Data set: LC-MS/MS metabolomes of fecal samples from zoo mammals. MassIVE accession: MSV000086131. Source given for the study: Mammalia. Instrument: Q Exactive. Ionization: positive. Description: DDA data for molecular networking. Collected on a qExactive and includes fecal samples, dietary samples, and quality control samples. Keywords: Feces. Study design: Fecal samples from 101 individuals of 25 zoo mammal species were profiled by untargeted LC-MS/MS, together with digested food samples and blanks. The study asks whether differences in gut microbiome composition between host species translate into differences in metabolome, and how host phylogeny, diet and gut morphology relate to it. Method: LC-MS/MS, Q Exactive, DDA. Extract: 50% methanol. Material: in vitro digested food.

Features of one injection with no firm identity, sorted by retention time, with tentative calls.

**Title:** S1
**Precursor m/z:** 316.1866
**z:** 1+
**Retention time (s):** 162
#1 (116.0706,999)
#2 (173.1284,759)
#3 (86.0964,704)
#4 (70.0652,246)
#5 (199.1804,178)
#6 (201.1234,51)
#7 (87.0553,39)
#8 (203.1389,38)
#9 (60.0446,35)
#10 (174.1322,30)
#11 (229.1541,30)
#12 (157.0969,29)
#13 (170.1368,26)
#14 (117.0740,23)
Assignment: [M+H]+ of C14H25N3O5; a weak lead is Ser-Leu-Pro, CC(C)CC(NC(=O)C(N)CO)C(=O)N1CCCC1C(=O)O or something close to it. Class: Carboxylic acids and derivatives. (p = 0.52).
Possible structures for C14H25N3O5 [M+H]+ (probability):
  Ser-Ile-Pro, CCC(C)C(NC(=O)C(N)CO)C(=O)N1CCCC1C(=O)O, p=0.17
  Ser-Leu-Pro, CC(C)CC(NC(=O)C(N)CO)C(=O)N1CCCC1C(=O)O, p=0.05
  Ile-Ser-Pro, CCC(C)C(N)C(=O)NC(CO)C(=O)N1CCCC1C(=O)O, p=0.05
  something else, p=0.73
Fragment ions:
  70.0652 C4H8N+
  86.0964 C5H12N+
  116.0706 C5H10NO2+
  173.1284 C8H17N2O2+ (loss of C6H9NO3)
  199.1804 C11H23N2O+ (loss of C3H3NO4)
  201.1234 C9H17N2O3+ (loss of C5H9NO2)

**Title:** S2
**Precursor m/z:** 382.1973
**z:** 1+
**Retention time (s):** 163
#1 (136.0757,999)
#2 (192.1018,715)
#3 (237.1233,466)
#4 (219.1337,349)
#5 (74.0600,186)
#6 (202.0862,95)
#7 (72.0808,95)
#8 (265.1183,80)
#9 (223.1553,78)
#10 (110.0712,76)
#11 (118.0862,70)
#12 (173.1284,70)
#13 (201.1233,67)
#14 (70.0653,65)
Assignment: [M+H]+ of C18H27N3O6; a weak lead is Tyr-Thr-Val, CC(C)C(NC(=O)C(NC(=O)C(N)Cc1ccc(O)cc1)C(C)O)C(=O)O or something close to it. Class: Carboxylic acids and derivatives. (p = 0.56).
Possible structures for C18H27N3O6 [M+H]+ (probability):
  Tyr-Thr-Val, CC(C)C(NC(=O)C(NC(=O)C(N)Cc1ccc(O)cc1)C(C)O)C(=O)O, p=0.56
  something else, p=0.44
Fragment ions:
  70.0653 C4H8N+
  72.0808 C4H10N+
  74.0600 C3H8NO+
  110.0712 C5H8N3+
  118.0862 C5H12NO2+
  136.0757 C8H10NO+
  173.1284 C8H17N2O2+
  192.1018 C11H14NO2+ (loss of C7H14N2O4)
  201.1233 C9H17N2O3+ (loss of C9H11NO3)
  202.0862 C12H12NO2+ (loss of C6H16N2O4)
  219.1337 C9H19N2O4+ (loss of C9H9NO2)
  237.1233 C12H17N2O3+ (loss of C6H11NO3)
  265.1183 C13H17N2O4+ (loss of C5H11NO2)

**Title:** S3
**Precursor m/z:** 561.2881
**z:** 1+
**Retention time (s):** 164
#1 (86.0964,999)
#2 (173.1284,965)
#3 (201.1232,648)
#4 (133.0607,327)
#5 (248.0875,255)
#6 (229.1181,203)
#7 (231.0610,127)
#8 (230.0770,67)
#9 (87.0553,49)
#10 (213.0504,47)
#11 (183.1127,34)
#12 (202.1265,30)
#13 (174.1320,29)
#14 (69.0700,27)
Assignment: Best ion formula, uncertain: C23H41N6O10+. (p = 0.58).
Possible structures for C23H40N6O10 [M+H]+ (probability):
  CCC(C)C(NC(=O)C(CO)NC(=O)C(N)CC(C)C)C(=O)NC(CC(=O)O)C(=O)NC(CC(N)=O)C(=O)O (in silico), p=0.09
  CCC(C)C(N)C(=O)NC(CO)C(=O)NC(CC(=O)O)C(=O)NC(CC(N)=O)C(=O)NC(CC(C)C)C(=O)O, p=0.05
  something else, p=0.86
Fragment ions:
  86.0964 C5H12N+
  87.0553 C3H7N2O+
  133.0607 C4H9N2O3+
  173.1284 C8H17N2O2+
  201.1232 C9H17N2O3+
  213.0504 C8H9N2O5+
  229.1181 C10H17N2O4+
  230.0770 C8H12N3O5+
  231.0610 C8H11N2O6+
  248.0875 C8H14N3O6+

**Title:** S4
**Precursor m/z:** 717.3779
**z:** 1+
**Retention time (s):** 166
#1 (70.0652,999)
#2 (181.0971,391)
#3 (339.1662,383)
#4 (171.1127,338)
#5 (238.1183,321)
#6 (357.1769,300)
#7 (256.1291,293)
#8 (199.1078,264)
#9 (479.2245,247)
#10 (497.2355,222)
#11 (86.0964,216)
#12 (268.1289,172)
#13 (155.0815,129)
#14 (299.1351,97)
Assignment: Best ion formula, uncertain: C30H53N8O12+. (p = 0.52).
Fragment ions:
  70.0652 C4H8N+
  86.0964 C5H12N+
  155.0815 C7H11N2O2+
  171.1127 C8H15N2O2+
  181.0971 C9H13N2O2+
  199.1078 C9H15N2O3+
  238.1183 C11H16N3O3+
  256.1291 C11H18N3O4+
  268.1289 C12H18N3O4+
  299.1351 C12H19N4O5+
  339.1662 C15H23N4O5+
  357.1769 C15H25N4O6+

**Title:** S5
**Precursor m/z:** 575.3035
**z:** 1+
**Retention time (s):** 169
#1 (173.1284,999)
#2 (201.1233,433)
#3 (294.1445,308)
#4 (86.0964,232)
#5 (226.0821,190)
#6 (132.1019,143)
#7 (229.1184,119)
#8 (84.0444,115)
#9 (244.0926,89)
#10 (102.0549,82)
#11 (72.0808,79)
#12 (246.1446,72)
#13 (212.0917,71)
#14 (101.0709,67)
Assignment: Best ion formula, uncertain: C24H43N6O10+. (p = 0.55).
Fragment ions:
  72.0808 C4H10N+
  84.0444 C4H6NO+
  86.0964 C5H12N+
  101.0709 C4H9N2O+
  102.0549 C4H8NO2+
  132.1019 C6H14NO2+
  173.1284 C8H17N2O2+
  201.1233 C9H17N2O3+
  212.0917 C10H14NO4+
  226.0821 C9H12N3O4+
  229.1184 C10H17N2O4+
  244.0926 C9H14N3O5+
  246.1446 C10H20N3O4+
  294.1445 C14H20N3O4+

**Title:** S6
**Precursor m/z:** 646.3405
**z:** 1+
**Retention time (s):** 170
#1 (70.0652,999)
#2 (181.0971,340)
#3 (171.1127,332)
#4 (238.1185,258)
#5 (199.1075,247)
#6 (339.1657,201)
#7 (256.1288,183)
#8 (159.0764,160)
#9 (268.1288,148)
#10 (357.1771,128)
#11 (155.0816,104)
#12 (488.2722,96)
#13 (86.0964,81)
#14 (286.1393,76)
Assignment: Fragments with one fitting formula: 171.1127 C8H15N2O2+, 159.0764 C6H11N2O3+, 155.0816 C7H11N2O2+, 86.0964 C5H12N+, 70.0652 C4H8N+. Commonly read as 70.0652 (proline immonium), though other structures fit. Ranked ion formulas (unconfirmed): C27H48N7O11+, score 0.18.

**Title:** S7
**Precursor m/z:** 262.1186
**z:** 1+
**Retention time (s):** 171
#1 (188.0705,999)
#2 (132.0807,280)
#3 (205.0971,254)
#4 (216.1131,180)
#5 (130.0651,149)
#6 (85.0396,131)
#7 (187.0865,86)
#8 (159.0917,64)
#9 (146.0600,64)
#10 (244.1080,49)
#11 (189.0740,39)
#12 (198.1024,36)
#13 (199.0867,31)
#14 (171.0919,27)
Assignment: [M+H]+ of C13H15N3O3; a weak lead is Glycyl-tryptophan, NCC(=O)NC(Cc1c[nH]c2ccccc12)C(=O)O or something close to it. Class: Carboxylic acids and derivatives. (p = 0.68).
Possible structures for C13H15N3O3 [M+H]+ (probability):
  Glycyl-tryptophan, NCC(=O)NC(Cc1c[nH]c2ccccc12)C(=O)O, p=0.68
  something else, p=0.32
Fragment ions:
  85.0396 C3H5N2O+ (loss of C10H11NO2)
  130.0651 C9H8N+ (loss of C4H8N2O3)
  132.0807 C9H10N+ (loss of C4H6N2O3)
  146.0600 C9H8NO+ (loss of C4H8N2O2)
  159.0917 C10H11N2+ (loss of C3H5NO3)
  187.0865 C11H11N2O+ (loss of C2H5NO2)
  188.0705 C11H10NO2+ (loss of C2H6N2O)
  205.0971 C11H13N2O2+ (loss of C2H3NO)
  216.1131 C12H14N3O+ (loss of CH2O2)
  244.1080 C13H14N3O2+ (loss of H2O)

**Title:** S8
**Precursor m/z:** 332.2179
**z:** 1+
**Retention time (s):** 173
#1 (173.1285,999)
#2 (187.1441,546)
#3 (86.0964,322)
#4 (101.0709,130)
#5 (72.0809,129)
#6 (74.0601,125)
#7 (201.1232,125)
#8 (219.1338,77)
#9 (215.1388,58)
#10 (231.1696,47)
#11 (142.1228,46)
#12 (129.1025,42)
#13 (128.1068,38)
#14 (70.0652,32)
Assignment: Ion C15H30N3O5+, likely [M+H]+ of C15H29N3O5; structure open. (p = 0.99).
Possible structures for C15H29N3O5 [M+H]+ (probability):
  Thr-Val-Leu, CC(C)CC(NC(=O)C(NC(=O)C(N)C(C)O)C(C)C)C(=O)O, p=0.20
  Thr-Val-Ile, CCC(C)C(NC(=O)C(NC(=O)C(N)C(C)O)C(C)C)C(=O)O, p=0.14
  something else, p=0.66
Fragment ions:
  72.0809 C4H10N+
  74.0601 C3H8NO+
  86.0964 C5H12N+
  101.0709 C4H9N2O+
  129.1025 C6H13N2O+
  142.1228 C8H16NO+ (loss of C7H14N2O4)
  173.1285 C8H17N2O2+ (loss of C7H13NO3)
  187.1441 C9H19N2O2+ (loss of C6H11NO3)
  201.1232 C9H17N2O3+ (loss of C6H13NO2)
  215.1388 C10H19N2O3+ (loss of C5H11NO2)
  219.1338 C9H19N2O4+ (loss of C6H11NO)
  231.1696 C11H23N2O3+ (loss of C4H7NO2)

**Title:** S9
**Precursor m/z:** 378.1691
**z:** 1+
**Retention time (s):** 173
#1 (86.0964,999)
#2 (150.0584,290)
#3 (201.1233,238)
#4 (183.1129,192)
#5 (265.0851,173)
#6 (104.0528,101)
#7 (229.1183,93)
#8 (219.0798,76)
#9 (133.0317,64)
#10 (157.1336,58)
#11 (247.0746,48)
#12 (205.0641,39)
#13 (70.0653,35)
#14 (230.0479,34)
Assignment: [M+H]+ of C15H27N3O6S; a weak lead is Ile-Asp-Met, CCC(C)C(N)C(=O)NC(CC(=O)O)C(=O)NC(CCSC)C(=O)O or something close to it. Class: Polypeptides. (p = 0.50).
Possible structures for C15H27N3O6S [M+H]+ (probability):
  Ile-Asp-Met, CCC(C)C(N)C(=O)NC(CC(=O)O)C(=O)NC(CCSC)C(=O)O, p=0.50
  something else, p=0.50
Fragment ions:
  86.0964 C5H12N+
  104.0528 C4H10NS+
  133.0317 C5H9O2S+
  150.0584 C5H12NO2S+
  157.1336 C8H17N2O+
  183.1129 C9H15N2O2+ (loss of C6H13NO4S)
  201.1233 C9H17N2O3+ (loss of C6H11NO3S)
  219.0798 C8H15N2O3S+ (loss of C7H13NO3)
  229.1183 C10H17N2O4+ (loss of C5H11NO2S)
  247.0746 C9H15N2O4S+ (loss of C6H13NO2)
  265.0851 C9H17N2O5S+ (loss of C6H11NO)

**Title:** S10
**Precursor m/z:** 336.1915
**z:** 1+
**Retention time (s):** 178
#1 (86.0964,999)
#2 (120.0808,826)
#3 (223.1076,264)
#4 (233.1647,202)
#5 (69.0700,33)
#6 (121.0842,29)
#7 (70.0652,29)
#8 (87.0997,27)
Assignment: [M+H]+ of C17H25N3O4; a weak lead is Leu-Phe-Gly, CC(C)CC(N)C(=O)NC(Cc1ccccc1)C(=O)NCC(=O)O or something close to it. Class: Polypeptides. (p = 0.52).
Possible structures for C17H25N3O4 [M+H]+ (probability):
  Leu-Phe-Gly, CC(C)CC(N)C(=O)NC(Cc1ccccc1)C(=O)NCC(=O)O, p=0.38
  Ile-Phe-Gly, CCC(C)C(N)C(=O)NC(Cc1ccccc1)C(=O)NCC(=O)O, p=0.07
  something else, p=0.55
Fragment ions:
  86.0964 C5H12N+
  120.0808 C8H10N+
  223.1076 C11H15N2O3+ (loss of C6H11NO)
  233.1647 C14H21N2O+ (loss of C3H5NO3)

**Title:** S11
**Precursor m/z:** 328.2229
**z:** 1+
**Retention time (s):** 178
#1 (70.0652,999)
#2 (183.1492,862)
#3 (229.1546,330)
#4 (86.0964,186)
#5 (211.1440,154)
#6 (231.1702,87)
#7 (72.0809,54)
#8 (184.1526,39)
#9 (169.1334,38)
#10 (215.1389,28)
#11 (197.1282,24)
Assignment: [M+H]+ of C16H29N3O4; a weak lead is CCC(C)C(NC(=O)C1CCCN1C(=O)C(N)C(C)C)C(=O)O or something close to it. (p = 0.52).
Possible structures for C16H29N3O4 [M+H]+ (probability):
  Ile-Pro-Val, CCC(C)C(N)C(=O)N1CCCC1C(=O)NC(C(=O)O)C(C)C, p=0.28
  Leu-Pro-Val, CC(C)CC(N)C(=O)N1CCCC1C(=O)NC(C(=O)O)C(C)C, p=0.10
  CCC(C)C(NC(=O)C1CCCN1C(=O)C(N)C(C)C)C(=O)O, p=0.03
  something else, p=0.59
Fragment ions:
  70.0652 C4H8N+
  72.0809 C4H10N+
  86.0964 C5H12N+
  183.1492 C10H19N2O+ (loss of C6H11NO3)
  211.1440 C11H19N2O2+ (loss of C5H11NO2)
  229.1546 C11H21N2O3+ (loss of C5H9NO)
  231.1702 C11H23N2O3+ (loss of C5H7NO)

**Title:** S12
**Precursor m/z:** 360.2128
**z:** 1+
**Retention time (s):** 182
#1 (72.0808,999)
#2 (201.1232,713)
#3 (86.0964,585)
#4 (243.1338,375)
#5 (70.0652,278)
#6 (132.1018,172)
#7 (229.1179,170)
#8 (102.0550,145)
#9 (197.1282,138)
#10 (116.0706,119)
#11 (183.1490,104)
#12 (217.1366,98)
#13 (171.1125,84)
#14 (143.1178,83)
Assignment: Ion C16H30N3O6+, likely [M+H]+ of C16H29N3O6; structure open. (p = 0.97).
Possible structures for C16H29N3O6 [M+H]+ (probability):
  Val-Glu-Ile, CCC(C)C(NC(=O)C(CCC(=O)O)NC(=O)C(N)C(C)C)C(=O)O, p=0.07
  Glu-Val-Ile, CCC(C)C(NC(=O)C(NC(=O)C(N)CCC(=O)O)C(C)C)C(=O)O, p=0.03
  something else, p=0.90
Fragment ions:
  70.0652 C4H8N+
  72.0808 C4H10N+
  86.0964 C5H12N+
  102.0550 C4H8NO2+
  116.0706 C5H10NO2+
  132.1018 C6H14NO2+
  143.1178 C7H15N2O+
  171.1125 C8H15N2O2+ (loss of C8H15NO4)
  183.1490 C10H19N2O+ (loss of C6H11NO5)
  197.1282 C10H17N2O2+ (loss of C6H13NO4)
  201.1232 C9H17N2O3+ (loss of C7H13NO3)
  229.1179 C10H17N2O4+ (loss of C6H13NO2)
  243.1338 C11H19N2O4+ (loss of C5H11NO2)

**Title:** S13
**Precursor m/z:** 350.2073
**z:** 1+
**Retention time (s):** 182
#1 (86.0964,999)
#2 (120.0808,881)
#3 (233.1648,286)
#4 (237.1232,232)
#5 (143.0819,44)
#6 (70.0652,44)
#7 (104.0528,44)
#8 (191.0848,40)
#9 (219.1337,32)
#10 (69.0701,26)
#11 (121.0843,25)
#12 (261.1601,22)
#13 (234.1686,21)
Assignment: [M+H]+ of C18H27N3O4; a weak lead is Phe-Ile-Ala, CCC(C)C(NC(=O)C(N)Cc1ccccc1)C(=O)NC(C)C(=O)O or something close to it. Class: Polypeptides. (p = 0.52).
Possible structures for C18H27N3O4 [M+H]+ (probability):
  Phe-Ile-Ala, CCC(C)C(NC(=O)C(N)Cc1ccccc1)C(=O)NC(C)C(=O)O, p=0.06
  Leu-Phe-Ala, CC(C)CC(N)C(=O)NC(Cc1ccccc1)C(=O)NC(C)C(=O)O, p=0.06
  Ile-Phe-Ala, CCC(C)C(N)C(=O)NC(Cc1ccccc1)C(=O)NC(C)C(=O)O, p=0.04
  Phe-Ala-Ile, CCC(C)C(NC(=O)C(C)NC(=O)C(N)Cc1ccccc1)C(=O)O, p=0.03
  something else, p=0.81
Fragment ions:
  70.0652 C4H8N+
  86.0964 C5H12N+
  120.0808 C8H10N+
  143.0819 C6H11N2O2+
  191.0848 C15H11+ (loss of C3H17N3O4)
  233.1648 C14H21N2O+ (loss of C4H7NO3)
  237.1232 C12H17N2O3+ (loss of C6H11NO)

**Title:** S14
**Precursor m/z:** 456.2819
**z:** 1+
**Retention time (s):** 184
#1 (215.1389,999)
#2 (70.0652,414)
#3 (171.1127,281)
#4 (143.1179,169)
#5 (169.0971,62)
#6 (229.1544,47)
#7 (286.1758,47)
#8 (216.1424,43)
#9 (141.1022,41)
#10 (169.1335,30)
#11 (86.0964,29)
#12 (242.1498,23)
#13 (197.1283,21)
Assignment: [M+H]+ of C21H37N5O6; a weak lead is CC(N)C(=O)NC(C)C(=O)N1CCCC1C(=O)NC(C(=O)NC(C(=O)O)C(C)C)C(C)C or something close to it. Class: Polypeptides. (p = 0.51).
Fragment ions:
  70.0652 C4H8N+
  141.1022 C7H13N2O+
  143.1179 C7H15N2O+
  169.0971 C8H13N2O2+
  171.1127 C8H15N2O2+
  215.1389 C10H19N2O3+
  229.1544 C11H21N2O3+
  286.1758 C13H24N3O4+ (loss of C8H14N2O2)

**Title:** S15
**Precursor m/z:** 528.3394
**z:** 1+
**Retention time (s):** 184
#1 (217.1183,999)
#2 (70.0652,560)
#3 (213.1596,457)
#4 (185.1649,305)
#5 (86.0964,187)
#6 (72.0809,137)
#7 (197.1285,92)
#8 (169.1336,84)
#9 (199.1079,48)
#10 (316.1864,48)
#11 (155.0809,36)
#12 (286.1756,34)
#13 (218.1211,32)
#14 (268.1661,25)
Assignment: Best ion formula, uncertain: C25H46N5O7+. (p = 0.55).
Fragment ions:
  70.0652 C4H8N+
  72.0809 C4H10N+
  86.0964 C5H12N+
  169.1336 C9H17N2O+
  185.1649 C10H21N2O+
  197.1285 C10H17N2O2+
  199.1079 C9H15N2O3+
  213.1596 C11H21N2O2+
  217.1183 C9H17N2O4+
  316.1864 C14H26N3O5+

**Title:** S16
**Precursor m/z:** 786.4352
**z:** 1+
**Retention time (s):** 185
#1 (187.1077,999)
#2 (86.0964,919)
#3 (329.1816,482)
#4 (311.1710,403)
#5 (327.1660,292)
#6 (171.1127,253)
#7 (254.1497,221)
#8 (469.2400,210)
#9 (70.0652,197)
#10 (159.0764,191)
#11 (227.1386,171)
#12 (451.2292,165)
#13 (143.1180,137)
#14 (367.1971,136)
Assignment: Best ion formula, uncertain: C34H60N9O12+. (p = 0.59).
Fragment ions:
  70.0652 C4H8N+
  86.0964 C5H12N+
  143.1180 C7H15N2O+
  159.0764 C6H11N2O3+
  171.1127 C8H15N2O2+
  187.1077 C8H15N2O3+
  227.1386 C11H19N2O3+
  254.1497 C12H20N3O3+

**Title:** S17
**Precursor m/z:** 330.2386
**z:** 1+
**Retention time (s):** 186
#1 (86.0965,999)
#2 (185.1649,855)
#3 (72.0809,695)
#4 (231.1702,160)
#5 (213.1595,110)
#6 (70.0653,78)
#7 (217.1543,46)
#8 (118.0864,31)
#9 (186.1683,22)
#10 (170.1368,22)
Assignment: Ion C16H32N3O4+, likely [M+H]+ of C16H31N3O4; structure open. Class: Polypeptides. (p = 1.00).
Possible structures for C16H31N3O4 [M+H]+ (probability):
  Leu-Val-Val, CC(C)CC(N)C(=O)NC(C(=O)NC(C(=O)O)C(C)C)C(C)C, p=0.11
  Ile-Val-Val, CCC(C)C(N)C(=O)NC(C(=O)NC(C(=O)O)C(C)C)C(C)C, p=0.05
  Val-Ile-Val, CCC(C)C(NC(=O)C(N)C(C)C)C(=O)NC(C(=O)O)C(C)C, p=0.05
  Val-Leu-Val, CC(C)CC(NC(=O)C(N)C(C)C)C(=O)NC(C(=O)O)C(C)C, p=0.03
  something else, p=0.76
Fragment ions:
  70.0653 C4H8N+
  72.0809 C4H10N+
  86.0965 C5H12N+
  185.1649 C10H21N2O+ (loss of C6H11NO3)
  213.1595 C11H21N2O2+ (loss of C5H11NO2)
  217.1543 C10H21N2O3+ (loss of C6H11NO)
  231.1702 C11H23N2O3+ (loss of C5H9NO)

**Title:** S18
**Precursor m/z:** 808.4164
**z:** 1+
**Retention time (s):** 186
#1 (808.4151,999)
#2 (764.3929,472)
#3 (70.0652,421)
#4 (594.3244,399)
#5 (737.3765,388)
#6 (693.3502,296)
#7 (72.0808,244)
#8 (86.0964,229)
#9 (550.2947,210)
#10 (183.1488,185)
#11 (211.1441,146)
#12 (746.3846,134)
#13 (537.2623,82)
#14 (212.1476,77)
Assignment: Best ion formula, uncertain: C34H59N9NaO12+. (p = 0.60).
Fragment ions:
  70.0652 C4H8N+
  72.0808 C4H10N+
  86.0964 C5H12N+
  183.1488 C10H19N2O+
  211.1441 C11H19N2O2+
  212.1476 C7H19N5NaO+
  808.4151 C34H59N9NaO12+ (precursor)

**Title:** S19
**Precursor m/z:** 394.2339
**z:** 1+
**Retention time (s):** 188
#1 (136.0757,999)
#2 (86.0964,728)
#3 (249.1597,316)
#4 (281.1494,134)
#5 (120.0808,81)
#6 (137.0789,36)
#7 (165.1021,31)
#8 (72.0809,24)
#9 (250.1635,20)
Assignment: [M+H]+ of C20H31N3O5; a weak lead is Ile-Tyr-Val, CCC(C)C(N)C(=O)NC(Cc1ccc(O)cc1)C(=O)NC(C(=O)O)C(C)C or something close to it. (p = 0.52).
Possible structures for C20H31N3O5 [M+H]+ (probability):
  Ile-Tyr-Val, CCC(C)C(N)C(=O)NC(Cc1ccc(O)cc1)C(=O)NC(C(=O)O)C(C)C, p=0.28
  Tyr-Ile-Val, CCC(C)C(NC(=O)C(N)Cc1ccc(O)cc1)C(=O)NC(C(=O)O)C(C)C, p=0.05
  Leu-Tyr-Val, CC(C)CC(N)C(=O)NC(Cc1ccc(O)cc1)C(=O)NC(C(=O)O)C(C)C, p=0.05
  Tyr-Leu-Val, CC(C)CC(NC(=O)C(N)Cc1ccc(O)cc1)C(=O)NC(C(=O)O)C(C)C, p=0.04
  something else, p=0.58
Fragment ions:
  86.0964 C5H12N+
  120.0808 C8H10N+
  136.0757 C8H10NO+
  249.1597 C14H21N2O2+ (loss of C6H11NO3)
  281.1494 C14H21N2O4+ (loss of C6H11NO)

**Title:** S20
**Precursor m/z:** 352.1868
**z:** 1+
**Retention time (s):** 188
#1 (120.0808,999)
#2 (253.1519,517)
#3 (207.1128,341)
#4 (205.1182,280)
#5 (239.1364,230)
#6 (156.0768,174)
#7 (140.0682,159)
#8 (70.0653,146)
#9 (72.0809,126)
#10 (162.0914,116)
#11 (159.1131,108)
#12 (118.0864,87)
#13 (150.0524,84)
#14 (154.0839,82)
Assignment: [M+H]+ of C17H25N3O5; probably Phe-Ser-Val, CC(C)C(NC(=O)C(CO)NC(=O)C(N)Cc1ccccc1)C(=O)O or a near isomer. Class: Carboxylic acids and derivatives. (p = 0.72).
Possible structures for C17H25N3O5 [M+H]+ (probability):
  Phe-Ser-Val, CC(C)C(NC(=O)C(CO)NC(=O)C(N)Cc1ccccc1)C(=O)O, p=0.72
  something else, p=0.28
Fragment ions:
  70.0653 C4H8N+
  72.0809 C4H10N+
  118.0864 C5H12NO2+
  120.0808 C8H10N+
  156.0768 C6H10N3O2+ (loss of C11H16O3)
  159.1131 C7H15N2O2+ (loss of C10H11NO3)
  162.0914 C10H12NO+ (loss of C7H14N2O4)
  205.1182 C8H17N2O4+ (loss of C9H9NO)
  207.1128 C11H15N2O2+ (loss of C6H11NO3)

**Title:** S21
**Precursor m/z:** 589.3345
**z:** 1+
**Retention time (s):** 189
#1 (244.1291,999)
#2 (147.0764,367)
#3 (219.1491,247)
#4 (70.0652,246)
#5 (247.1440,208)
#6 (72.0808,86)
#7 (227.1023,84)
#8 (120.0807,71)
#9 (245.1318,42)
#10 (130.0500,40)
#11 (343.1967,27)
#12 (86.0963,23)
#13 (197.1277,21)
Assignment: Fragments with one fitting formula: 147.0764 C5H11N2O3+, 120.0807 C8H10N+, 72.0808 C4H10N+, 70.0652 C4H8N+. Commonly read as 70.0652 (proline immonium), though other structures fit. Ranked ion formulas (unconfirmed): C29H45N6O7+, score 0.28.

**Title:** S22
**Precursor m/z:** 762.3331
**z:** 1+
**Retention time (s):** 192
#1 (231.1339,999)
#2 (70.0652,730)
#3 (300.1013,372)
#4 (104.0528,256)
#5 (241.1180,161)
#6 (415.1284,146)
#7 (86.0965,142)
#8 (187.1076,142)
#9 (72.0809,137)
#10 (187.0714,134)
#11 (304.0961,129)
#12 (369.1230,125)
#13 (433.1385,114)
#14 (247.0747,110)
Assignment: Fragments with one fitting formula: 86.0965 C5H12N+, 72.0809 C4H10N+, 70.0652 C4H8N+. Commonly read as 70.0652 (proline immonium), though other structures fit.

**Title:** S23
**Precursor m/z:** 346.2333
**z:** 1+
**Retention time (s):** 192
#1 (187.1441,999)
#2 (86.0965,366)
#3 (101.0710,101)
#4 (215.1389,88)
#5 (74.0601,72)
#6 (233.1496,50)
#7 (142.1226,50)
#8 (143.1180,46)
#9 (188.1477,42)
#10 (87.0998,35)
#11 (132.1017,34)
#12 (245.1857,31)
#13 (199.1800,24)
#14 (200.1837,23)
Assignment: [M+H]+ of C16H31N3O5; a weak lead is Thr-Leu-Ile, CCC(C)C(NC(=O)C(CC(C)C)NC(=O)C(N)C(C)O)C(=O)O or something close to it. (p = 0.52).
Possible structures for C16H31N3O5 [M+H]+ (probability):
  Thr-Ile-Ile, CCC(C)C(NC(=O)C(NC(=O)C(N)C(C)O)C(C)CC)C(=O)O, p=0.13
  Thr-Ile-Leu, CCC(C)C(NC(=O)C(N)C(C)O)C(=O)NC(CC(C)C)C(=O)O, p=0.07
  Thr-Leu-Ile, CCC(C)C(NC(=O)C(CC(C)C)NC(=O)C(N)C(C)O)C(=O)O, p=0.05
  something else, p=0.75
Fragment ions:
  74.0601 C3H8NO+
  86.0965 C5H12N+
  101.0710 C4H9N2O+
  142.1226 C8H16NO+
  143.1180 C7H15N2O+
  187.1441 C9H19N2O2+ (loss of C7H13NO3)
  215.1389 C10H19N2O3+ (loss of C6H13NO2)
  233.1496 C10H21N2O4+ (loss of C6H11NO)

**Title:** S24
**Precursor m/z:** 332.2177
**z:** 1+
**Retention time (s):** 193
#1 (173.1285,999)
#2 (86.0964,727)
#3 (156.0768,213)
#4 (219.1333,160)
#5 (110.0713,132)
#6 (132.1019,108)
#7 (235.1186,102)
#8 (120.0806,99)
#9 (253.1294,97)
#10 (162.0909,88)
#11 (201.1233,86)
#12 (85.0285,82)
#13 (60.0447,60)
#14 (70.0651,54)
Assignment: [M+H]+ of C15H29N3O5; a weak lead is Ser-Ile-Leu, CCC(C)C(NC(=O)C(N)CO)C(=O)NC(CC(C)C)C(=O)O or something close to it. Class: Carboxylic acids and derivatives. (p = 0.51).
Possible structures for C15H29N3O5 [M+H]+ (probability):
  Ser-Ile-Ile, CCC(C)C(NC(=O)C(NC(=O)C(N)CO)C(C)CC)C(=O)O, p=0.16
  Ser-Ile-Leu, CCC(C)C(NC(=O)C(N)CO)C(=O)NC(CC(C)C)C(=O)O, p=0.10
  Ser-Leu-Leu, CC(C)CC(NC(=O)C(CC(C)C)NC(=O)C(N)CO)C(=O)O, p=0.04
  Ser-Leu-Ile, CCC(C)C(NC(=O)C(CC(C)C)NC(=O)C(N)CO)C(=O)O, p=0.04
  something else, p=0.66
Fragment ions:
  60.0447 C2H6NO+
  70.0651 C4H8N+
  85.0285 C4H5O2+
  86.0964 C5H12N+
  110.0713 C5H8N3+
  120.0806 C8H10N+
  132.1019 C6H14NO2+
  156.0768 C6H10N3O2+ (loss of C9H20O3)
  162.0909 C10H12NO+ (loss of C5H18N2O4)
  173.1285 C8H17N2O2+ (loss of C7H13NO3)
  201.1233 C9H17N2O3+ (loss of C6H13NO2)
  219.1333 C9H19N2O4+ (loss of C6H11NO)

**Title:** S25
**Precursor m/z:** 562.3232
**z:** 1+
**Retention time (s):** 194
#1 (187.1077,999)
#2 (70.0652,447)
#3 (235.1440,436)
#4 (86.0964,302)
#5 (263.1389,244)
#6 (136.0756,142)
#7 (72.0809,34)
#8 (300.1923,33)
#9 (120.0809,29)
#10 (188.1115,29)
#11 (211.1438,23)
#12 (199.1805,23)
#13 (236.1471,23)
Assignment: Best ion formula, uncertain: C28H44N5O7+. (p = 0.75).
Possible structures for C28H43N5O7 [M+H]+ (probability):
  CCC(C)C(NC(=O)C(NC(=O)C(N)Cc1ccc(O)cc1)C(C)C)C(=O)N1CCCC1C(=O)NC(C)C(=O)O (in silico), p=0.11
  something else, p=0.89
Fragment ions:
  70.0652 C4H8N+
  86.0964 C5H12N+
  136.0756 C8H10NO+
  187.1077 C8H15N2O3+
  235.1440 C13H19N2O2+
  263.1389 C14H19N2O3+

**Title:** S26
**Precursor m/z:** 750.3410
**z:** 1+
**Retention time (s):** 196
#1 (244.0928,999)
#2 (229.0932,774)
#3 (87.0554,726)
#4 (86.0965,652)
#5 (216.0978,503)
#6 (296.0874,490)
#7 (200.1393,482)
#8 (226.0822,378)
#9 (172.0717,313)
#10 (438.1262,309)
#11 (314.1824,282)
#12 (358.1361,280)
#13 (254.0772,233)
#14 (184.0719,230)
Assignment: Best ion formula, uncertain: C32H48N9O12+. (p = 0.53).
Possible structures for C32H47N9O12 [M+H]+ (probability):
  CC(C)CC(NC(=O)C(N)CC(N)=O)C(=O)NC(CCC(=O)O)C(=O)NC(CC(N)=O)C(=O)NC(CC(N)=O)C(=O)NC(Cc1ccccc1)C(=O)O (in silico), p=0.09
  CCC(C)C(NC(=O)C(CC(=O)O)NC(=O)C(N)CCC(N)=O)C(=O)NC(CC(N)=O)C(=O)NC(Cc1ccccc1)C(=O)NC(CC(N)=O)C(=O)O, p=0.05
  something else, p=0.86
Fragment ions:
  86.0965 C5H12N+
  87.0554 C3H7N2O+
  172.0717 C6H10N3O3+
  184.0719 C7H10N3O3+
  200.1393 C9H18N3O2+
  216.0978 C8H14N3O4+
  226.0822 C9H12N3O4+
  229.0932 C8H13N4O4+
  244.0928 C9H14N3O5+
  254.0772 C10H12N3O5+
  296.0874 C12H14N3O6+
  314.1824 C13H24N5O4+
  438.1262 C17H20N5O9+

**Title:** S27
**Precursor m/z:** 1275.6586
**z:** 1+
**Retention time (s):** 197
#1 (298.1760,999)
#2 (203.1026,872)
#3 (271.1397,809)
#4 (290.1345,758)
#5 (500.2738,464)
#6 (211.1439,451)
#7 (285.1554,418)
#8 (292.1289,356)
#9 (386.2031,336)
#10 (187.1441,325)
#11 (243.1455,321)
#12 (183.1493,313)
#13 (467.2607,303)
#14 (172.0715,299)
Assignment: Fragments with one fitting formula: 172.0715 C6H10N3O3+.

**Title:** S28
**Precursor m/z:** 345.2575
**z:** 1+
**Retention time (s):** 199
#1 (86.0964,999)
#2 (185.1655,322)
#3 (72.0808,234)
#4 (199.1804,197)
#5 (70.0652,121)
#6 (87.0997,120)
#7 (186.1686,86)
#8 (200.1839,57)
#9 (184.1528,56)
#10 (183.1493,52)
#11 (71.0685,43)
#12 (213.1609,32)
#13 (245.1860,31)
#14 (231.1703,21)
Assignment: Best ion formula, uncertain: C17H34N3O4+. The selected precursor is its M+1 isotope peak. (p = 0.55)

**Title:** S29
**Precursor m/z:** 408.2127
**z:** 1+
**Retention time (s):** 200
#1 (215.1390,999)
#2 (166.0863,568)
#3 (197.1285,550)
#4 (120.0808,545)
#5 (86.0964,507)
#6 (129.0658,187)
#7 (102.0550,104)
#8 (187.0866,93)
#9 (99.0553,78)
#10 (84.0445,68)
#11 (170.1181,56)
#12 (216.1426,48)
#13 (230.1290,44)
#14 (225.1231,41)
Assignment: [M+H]+ of C20H29N3O6; a weak lead is Glu-Ile-Phe, CCC(C)C(NC(=O)C(N)CCC(=O)O)C(=O)NC(Cc1ccccc1)C(=O)O or something close to it. Class: Polypeptides. (p = 0.53).
Possible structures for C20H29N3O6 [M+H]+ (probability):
  Glu-Leu-Phe, CC(C)CC(NC(=O)C(N)CCC(=O)O)C(=O)NC(Cc1ccccc1)C(=O)O, p=0.30
  Glu-Ile-Phe, CCC(C)C(NC(=O)C(N)CCC(=O)O)C(=O)NC(Cc1ccccc1)C(=O)O, p=0.28
  something else, p=0.42
Fragment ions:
  84.0445 C4H6NO+
  86.0964 C5H12N+
  99.0553 C4H7N2O+
  102.0550 C4H8NO2+
  120.0808 C8H10N+
  129.0658 C5H9N2O2+
  166.0863 C9H12NO2+
  170.1181 C9H16NO2+
  187.0866 C11H11N2O+
  197.1285 C10H17N2O2+
  215.1390 C10H19N2O3+ (loss of C10H11NO3)
  225.1231 C11H17N2O3+ (loss of C9H13NO3)
  230.1290 C13H16N3O+ (loss of C7H14O5)
